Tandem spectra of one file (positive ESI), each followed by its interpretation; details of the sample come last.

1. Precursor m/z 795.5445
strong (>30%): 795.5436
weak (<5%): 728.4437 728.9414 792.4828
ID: Tentative composition C39H80NaO14+. This ion alone may not settle the call. Retention 7.6 min.

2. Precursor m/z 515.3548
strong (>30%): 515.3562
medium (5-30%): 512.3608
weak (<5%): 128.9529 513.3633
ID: Tentative composition C26H52NaO8+. Retention 7.7 min.

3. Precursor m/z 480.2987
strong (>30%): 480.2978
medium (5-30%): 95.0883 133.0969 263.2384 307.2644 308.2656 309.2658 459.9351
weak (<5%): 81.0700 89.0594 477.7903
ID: Small ions: 133.0969 C5H13N2O2+, 89.0594 C4H9O2+, 81.0700 C6H9+. Commonly read as 89.0594 (polyethylene glycol unit), though other structures fit. Retention 6.8 min.

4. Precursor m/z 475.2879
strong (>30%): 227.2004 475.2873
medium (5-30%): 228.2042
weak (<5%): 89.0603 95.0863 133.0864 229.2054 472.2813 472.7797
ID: Candidate ion formulas, none certain: C28H43O4S+ (score 0.47, explains 49%). Retention 6.9 min.

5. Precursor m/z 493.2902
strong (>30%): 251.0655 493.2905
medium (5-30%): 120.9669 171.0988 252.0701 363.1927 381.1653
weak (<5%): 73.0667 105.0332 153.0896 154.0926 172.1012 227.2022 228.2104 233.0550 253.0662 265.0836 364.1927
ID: Likely formula C22H47O8P ([M+Na]+, ion C22H47NaO8P+). Estimated probability 0.82. Retention 7.0 min.
Assigned peaks: 493.2905 precursor; 381.1653 C14H31NaO8P+ loss of C8H16; 251.0655 C7H17NaO6P+; 171.0988 C7H16NaO3+

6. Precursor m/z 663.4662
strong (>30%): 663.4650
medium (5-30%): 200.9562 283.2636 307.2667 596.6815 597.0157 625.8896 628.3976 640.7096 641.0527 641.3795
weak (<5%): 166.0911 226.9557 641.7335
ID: Tentative composition C33H68NaO11+. This ion alone may not settle the call. Retention 7.7 min.

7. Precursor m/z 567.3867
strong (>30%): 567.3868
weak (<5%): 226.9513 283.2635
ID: Likely formula C30H56O8 ([M+Na]+, ion C30H56NaO8+). A better scan would help confirm this. Estimated probability 0.72. Retention 8.1 min.
Assigned peaks: 567.3868 precursor; 283.2635 C18H35O2+
Candidates for C30H56O8 [M+Na]+, with the chance of each: CCCCCC=CCC=CCCCCCCCC(=O)OCCOCCOCCOCCOCCOCCO 0.33; C=C(C)C(=O)OCCOCCOCCOCCOCCOC(=O)CCCCCCCCCCCCCCC 0.05; not listed 0.62

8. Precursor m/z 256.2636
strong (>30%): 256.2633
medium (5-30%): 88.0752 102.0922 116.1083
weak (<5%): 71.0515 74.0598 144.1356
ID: Likely formula C16H33NO ([M+H]+, ion C16H34NO+). A better scan would help confirm this. Estimated probability 0.85. Retention 7.8 min.
Assigned peaks: 256.2633 precursor; 102.0922 C5H12NO+ loss of C11H22; 88.0752 C4H10NO+ loss of C12H24; 74.0598 C3H8NO+ loss of C13H26
Candidates for C16H33NO [M+H]+, with the chance of each: Palmitamide, CCCCCCCCCCCCCCCC(N)=O 0.29; N-dodecylbutanamide, CCCCCCCCCCCCNC(=O)CCC 0.05; not listed 0.66

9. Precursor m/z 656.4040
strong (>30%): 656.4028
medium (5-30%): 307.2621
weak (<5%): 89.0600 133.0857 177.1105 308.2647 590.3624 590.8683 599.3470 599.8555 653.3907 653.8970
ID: Small ions: 133.0857 C6H13O3+, 89.0600 C4H9O2+. Commonly read as 133.0857 (polyethylene glycol unit), though other structures fit. Retention 6.7 min.

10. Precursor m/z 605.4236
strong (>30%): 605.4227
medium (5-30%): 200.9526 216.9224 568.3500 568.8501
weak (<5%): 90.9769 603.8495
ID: Tentative composition C30H62NaO10+. This ion alone may not settle the call. Retention 7.3 min.

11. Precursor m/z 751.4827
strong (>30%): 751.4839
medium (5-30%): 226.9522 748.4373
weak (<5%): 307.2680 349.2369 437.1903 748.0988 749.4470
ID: Tentative composition C36H72NaO14+. A better scan would help confirm this. Retention 7.1 min.

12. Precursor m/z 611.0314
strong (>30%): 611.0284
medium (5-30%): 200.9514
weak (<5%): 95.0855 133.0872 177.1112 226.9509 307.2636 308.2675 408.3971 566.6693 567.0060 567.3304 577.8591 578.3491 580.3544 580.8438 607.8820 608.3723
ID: Likely inorganic or metal-containing ion. A better scan would help confirm this. Estimated probability 0.78. Retention 7.4 min.

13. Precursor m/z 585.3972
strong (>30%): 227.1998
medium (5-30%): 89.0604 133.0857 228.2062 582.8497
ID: Small ions: 133.0857 C6H13O3+. Retention 6.8 min.

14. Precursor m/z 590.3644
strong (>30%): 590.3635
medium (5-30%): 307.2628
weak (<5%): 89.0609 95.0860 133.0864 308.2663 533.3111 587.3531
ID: Small ions: 133.0864 C6H13O3+, 95.0860 C7H11+. Commonly read as 133.0864 (polyethylene glycol unit), though other structures fit. Retention 6.7 min.

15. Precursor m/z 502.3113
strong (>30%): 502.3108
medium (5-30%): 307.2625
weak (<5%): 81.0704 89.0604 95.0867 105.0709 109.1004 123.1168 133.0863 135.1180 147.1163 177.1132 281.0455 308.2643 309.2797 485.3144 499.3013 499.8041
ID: Small ions: 147.1163 C11H15+, 133.0863 C6H13O3+, 123.1168 C9H15+, 109.1004 C8H13+, 81.0704 C6H9+. Commonly read as 133.0863 (polyethylene glycol unit), though other structures fit. Retention 6.8 min.

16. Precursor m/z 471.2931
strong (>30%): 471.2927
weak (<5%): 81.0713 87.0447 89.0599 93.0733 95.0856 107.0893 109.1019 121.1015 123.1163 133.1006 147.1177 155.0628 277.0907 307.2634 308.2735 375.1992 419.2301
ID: Tentative composition C25H43O8+. A better scan would help confirm this. Estimated probability 0.63. Retention 7.9 min.
Assigned peaks: 471.2927 precursor; 307.2634 C20H35O2+ loss of C5H8O6; 277.0907 C11H17O8+ loss of C14H26; 133.1006 C10H13+; 123.1163 C9H15+; 121.1015 C9H13+; 109.1019 C8H13+; 95.0856 C7H11+; 89.0599 C4H9O2+; 87.0447 C4H7O2+

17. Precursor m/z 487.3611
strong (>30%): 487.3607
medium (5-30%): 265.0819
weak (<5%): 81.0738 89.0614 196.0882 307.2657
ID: Tentative composition C25H52NaO7+. This ion alone may not settle the call. Retention 7.9 min.

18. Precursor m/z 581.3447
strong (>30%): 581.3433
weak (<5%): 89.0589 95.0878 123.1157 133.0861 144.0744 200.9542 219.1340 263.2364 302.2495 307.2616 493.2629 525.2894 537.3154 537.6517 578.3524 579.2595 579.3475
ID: Tentative composition C33H54ClO4S+. A better scan would help confirm this. Retention 7.5 min.

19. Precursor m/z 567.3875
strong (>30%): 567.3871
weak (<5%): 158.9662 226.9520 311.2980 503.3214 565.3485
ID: Tentative composition C30H56NaO8+. A better scan would help confirm this. Retention 8.1 min.

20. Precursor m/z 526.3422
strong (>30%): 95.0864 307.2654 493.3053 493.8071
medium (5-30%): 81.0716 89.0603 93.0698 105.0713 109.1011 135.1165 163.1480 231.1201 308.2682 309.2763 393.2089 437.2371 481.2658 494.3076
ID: Small ions: 163.1480 C12H19+, 135.1165 C10H15+, 109.1011 C8H13+, 93.0698 C7H9+. Retention 7.9 min.

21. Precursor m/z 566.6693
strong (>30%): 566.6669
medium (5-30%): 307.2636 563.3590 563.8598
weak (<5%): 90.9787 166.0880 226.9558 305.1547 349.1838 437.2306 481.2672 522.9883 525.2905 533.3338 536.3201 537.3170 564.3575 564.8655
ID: Likely inorganic or metal-containing ion. A better scan would help confirm this. Estimated probability 0.78. Retention 7.5 min.

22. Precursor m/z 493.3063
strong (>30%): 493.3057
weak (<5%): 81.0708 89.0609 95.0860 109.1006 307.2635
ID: Tentative composition C30H41N2O4+. A better scan would help confirm this. Estimated probability 0.70. Retention 7.9 min.
Assigned peaks: 493.3057 precursor; 307.2635 C20H35O2+ loss of C10H6N2O2; 109.1006 C8H13+; 95.0860 C7H11+; 81.0708 C6H9+

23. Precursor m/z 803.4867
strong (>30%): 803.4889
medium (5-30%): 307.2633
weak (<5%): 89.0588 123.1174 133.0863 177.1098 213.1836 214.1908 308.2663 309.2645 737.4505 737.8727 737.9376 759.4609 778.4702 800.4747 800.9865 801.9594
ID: Small ions: 133.0863 C6H13O3+. Commonly read as 133.0863 (polyethylene glycol unit), though other structures fit. Retention 6.6 min.

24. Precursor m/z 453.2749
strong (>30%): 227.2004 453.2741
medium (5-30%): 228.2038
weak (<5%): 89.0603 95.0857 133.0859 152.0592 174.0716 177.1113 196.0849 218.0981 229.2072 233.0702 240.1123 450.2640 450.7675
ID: [M+H]+ of C27H36N2O4; best candidate, uncertain: Repaglinide, CCOc1cc(CC(=O)NC(CC(C)C)c2ccccc2N2CCCCC2)ccc1C(=O)O. A better scan would help confirm this. Estimated probability 0.56. Retention 6.9 min.
Assigned peaks: 453.2741 precursor; 227.2004 C14H27O2+
Candidates for C27H36N2O4 [M+H]+, with the chance of each: Repaglinide, CCOc1cc(CC(=O)NC(CC(C)C)c2ccccc2N2CCCCC2)ccc1C(=O)O 0.56; not listed 0.44

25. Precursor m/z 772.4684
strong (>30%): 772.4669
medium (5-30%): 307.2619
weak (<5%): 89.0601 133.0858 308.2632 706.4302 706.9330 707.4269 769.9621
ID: Small ions: 133.0858 C6H13O3+, 89.0601 C4H9O2+. Commonly read as 133.0858 (polyethylene glycol unit), 89.0601 (polyethylene glycol unit), though other structures fit. Retention 7.5 min.

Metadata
Source given for the study: Marine Sediment
Instrument: impact
Method: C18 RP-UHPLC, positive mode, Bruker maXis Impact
Material: marine reef sediment
Extract: 50% methanol
Dataset: SEED Sediment Samples Dec 2018
